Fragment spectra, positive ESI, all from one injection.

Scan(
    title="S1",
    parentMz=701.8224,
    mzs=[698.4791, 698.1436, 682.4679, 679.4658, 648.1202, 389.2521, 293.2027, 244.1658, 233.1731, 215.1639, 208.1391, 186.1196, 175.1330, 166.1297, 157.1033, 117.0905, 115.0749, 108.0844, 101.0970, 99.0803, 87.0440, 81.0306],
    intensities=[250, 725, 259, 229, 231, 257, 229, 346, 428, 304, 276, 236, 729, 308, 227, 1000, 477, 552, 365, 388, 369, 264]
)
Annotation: Fragments with one fitting formula: 115.0749 C6H11O2+, 99.0803 C6H11O+, 87.0440 C4H7O2+. Observed at 9.5 min.

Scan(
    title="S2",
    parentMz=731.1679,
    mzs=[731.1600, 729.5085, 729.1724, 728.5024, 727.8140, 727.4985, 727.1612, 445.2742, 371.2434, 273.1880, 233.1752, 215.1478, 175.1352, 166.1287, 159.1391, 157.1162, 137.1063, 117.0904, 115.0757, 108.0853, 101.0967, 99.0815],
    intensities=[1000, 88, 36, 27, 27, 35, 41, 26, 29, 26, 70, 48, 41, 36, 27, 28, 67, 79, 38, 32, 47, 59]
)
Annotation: Fragments with one fitting formula: 137.1063 C8H13N2+, 115.0757 C6H11O2+. Observed at 9.5 min.

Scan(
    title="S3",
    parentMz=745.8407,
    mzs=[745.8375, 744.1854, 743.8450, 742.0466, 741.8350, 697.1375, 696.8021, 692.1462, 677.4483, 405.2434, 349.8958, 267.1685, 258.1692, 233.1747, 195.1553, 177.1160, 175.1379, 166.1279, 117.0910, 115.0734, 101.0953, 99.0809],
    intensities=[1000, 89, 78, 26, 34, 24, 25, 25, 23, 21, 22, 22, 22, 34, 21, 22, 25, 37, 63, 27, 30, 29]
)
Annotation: Fragments with one fitting formula: 117.0910 C6H13O2+, 99.0809 C6H11O+. Observed at 9.4 min.

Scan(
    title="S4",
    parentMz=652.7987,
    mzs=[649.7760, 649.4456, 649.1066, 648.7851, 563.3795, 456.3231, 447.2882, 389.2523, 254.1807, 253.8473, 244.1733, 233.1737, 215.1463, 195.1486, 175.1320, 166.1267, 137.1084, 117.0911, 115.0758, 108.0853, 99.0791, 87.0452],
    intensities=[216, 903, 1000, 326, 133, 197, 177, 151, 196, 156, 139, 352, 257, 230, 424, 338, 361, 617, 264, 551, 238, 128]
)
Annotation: Fragments with one fitting formula: 117.0911 C6H13O2+, 115.0758 C6H11O2+. Observed at 9.5 min.

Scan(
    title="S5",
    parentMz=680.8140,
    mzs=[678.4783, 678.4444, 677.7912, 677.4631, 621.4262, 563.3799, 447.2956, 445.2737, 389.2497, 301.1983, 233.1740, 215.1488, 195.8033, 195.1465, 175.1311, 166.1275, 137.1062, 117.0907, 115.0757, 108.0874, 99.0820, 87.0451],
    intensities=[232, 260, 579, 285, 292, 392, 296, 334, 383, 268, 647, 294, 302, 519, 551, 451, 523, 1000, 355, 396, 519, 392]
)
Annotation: Fragments with one fitting formula: 137.1062 C8H13N2+, 117.0907 C6H13O2+, 115.0757 C6H11O2+. Observed at 9.4 min.

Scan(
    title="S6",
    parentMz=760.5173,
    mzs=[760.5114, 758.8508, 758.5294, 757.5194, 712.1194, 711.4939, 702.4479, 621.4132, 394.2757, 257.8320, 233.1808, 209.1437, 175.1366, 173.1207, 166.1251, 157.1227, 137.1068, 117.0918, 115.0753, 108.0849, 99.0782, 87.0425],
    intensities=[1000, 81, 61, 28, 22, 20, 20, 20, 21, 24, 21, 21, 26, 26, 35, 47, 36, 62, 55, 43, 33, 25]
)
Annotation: Fragments with one fitting formula: 137.1068 C8H13N2+, 115.0753 C6H11O2+. Observed at 9.4 min.

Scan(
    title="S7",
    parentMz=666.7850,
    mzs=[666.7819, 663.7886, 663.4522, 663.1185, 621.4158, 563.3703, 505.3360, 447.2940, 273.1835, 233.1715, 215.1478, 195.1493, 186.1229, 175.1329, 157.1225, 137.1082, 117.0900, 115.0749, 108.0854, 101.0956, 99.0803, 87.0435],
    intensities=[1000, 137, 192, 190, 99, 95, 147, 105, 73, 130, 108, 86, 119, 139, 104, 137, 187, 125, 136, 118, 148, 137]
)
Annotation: Fragments with one fitting formula: 157.1225 C9H17O2+, 115.0749 C6H11O2+, 101.0956 C6H13O+, 99.0803 C6H11O+, 87.0435 C4H7O2+. Observed at 9.5 min.

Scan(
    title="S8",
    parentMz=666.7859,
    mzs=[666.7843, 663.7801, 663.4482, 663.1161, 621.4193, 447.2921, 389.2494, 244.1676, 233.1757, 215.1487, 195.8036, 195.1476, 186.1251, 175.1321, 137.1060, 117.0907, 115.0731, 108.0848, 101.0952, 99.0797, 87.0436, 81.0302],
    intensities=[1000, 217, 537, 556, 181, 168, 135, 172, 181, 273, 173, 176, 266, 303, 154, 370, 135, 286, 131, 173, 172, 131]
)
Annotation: Fragments with one fitting formula: 117.0907 C6H13O2+, 87.0436 C4H7O2+. Observed at 9.5 min.

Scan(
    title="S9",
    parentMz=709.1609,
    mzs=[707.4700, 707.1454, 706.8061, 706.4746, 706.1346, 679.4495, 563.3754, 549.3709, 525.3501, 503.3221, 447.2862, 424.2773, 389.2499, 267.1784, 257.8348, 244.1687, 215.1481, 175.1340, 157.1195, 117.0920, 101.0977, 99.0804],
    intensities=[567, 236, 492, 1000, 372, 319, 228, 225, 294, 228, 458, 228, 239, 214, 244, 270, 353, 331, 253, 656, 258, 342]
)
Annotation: Fragments with one fitting formula: 99.0804 C6H11O+. Observed at 9.5 min.

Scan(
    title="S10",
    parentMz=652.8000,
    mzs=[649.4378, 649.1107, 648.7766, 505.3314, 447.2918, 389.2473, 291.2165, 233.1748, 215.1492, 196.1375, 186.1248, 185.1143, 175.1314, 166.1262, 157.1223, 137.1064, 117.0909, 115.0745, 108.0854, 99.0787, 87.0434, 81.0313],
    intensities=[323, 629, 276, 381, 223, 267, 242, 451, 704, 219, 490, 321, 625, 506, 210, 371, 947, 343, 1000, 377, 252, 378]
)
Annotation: Fragments with one fitting formula: 157.1223 C9H17O2+, 137.1064 C8H13N2+, 117.0909 C6H13O2+, 87.0434 C4H7O2+. Observed at 9.5 min.

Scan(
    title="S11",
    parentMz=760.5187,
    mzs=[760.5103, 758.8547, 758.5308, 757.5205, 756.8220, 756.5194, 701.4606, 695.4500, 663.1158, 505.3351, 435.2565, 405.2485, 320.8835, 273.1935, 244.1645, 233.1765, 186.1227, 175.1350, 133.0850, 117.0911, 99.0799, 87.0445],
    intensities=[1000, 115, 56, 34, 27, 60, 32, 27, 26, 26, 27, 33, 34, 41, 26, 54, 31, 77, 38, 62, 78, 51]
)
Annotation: Fragments with one fitting formula: 117.0911 C6H13O2+, 87.0445 C4H7O2+. Observed at 9.4 min.

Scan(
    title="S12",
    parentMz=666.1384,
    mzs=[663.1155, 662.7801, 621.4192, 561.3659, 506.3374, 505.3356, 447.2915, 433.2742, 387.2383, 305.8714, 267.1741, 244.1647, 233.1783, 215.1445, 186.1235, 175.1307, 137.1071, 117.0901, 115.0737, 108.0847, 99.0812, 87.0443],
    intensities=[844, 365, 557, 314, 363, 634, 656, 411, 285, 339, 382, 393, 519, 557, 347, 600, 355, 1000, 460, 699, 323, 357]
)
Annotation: Fragments with one fitting formula: 137.1071 C8H13N2+, 87.0443 C4H7O2+. Observed at 9.5 min.

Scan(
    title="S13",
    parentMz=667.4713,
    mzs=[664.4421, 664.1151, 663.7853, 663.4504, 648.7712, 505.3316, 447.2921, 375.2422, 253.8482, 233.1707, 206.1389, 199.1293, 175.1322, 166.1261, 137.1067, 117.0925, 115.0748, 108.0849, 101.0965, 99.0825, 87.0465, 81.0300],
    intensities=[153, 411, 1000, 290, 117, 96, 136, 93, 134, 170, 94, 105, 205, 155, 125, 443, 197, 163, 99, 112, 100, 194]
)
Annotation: Fragments with one fitting formula: 137.1067 C8H13N2+, 101.0965 C6H13O+. Observed at 9.4 min.

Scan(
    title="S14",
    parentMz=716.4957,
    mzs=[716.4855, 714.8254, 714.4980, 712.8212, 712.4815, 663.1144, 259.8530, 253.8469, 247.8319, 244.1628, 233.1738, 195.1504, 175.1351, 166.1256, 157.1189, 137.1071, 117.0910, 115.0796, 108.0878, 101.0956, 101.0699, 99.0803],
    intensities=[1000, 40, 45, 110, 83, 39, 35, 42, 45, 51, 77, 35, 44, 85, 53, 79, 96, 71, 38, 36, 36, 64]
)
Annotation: Fragments with one fitting formula: 137.1071 C8H13N2+, 117.0910 C6H13O2+, 99.0803 C6H11O+. Observed at 9.5 min.

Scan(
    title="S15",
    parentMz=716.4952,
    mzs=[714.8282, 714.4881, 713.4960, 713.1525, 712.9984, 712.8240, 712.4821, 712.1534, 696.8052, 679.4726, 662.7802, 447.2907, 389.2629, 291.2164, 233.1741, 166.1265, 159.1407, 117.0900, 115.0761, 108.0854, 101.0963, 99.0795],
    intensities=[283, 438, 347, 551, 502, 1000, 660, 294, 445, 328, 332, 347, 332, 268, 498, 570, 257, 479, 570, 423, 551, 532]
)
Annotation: Fragments with one fitting formula: 101.0963 C6H13O+. Observed at 9.5 min.
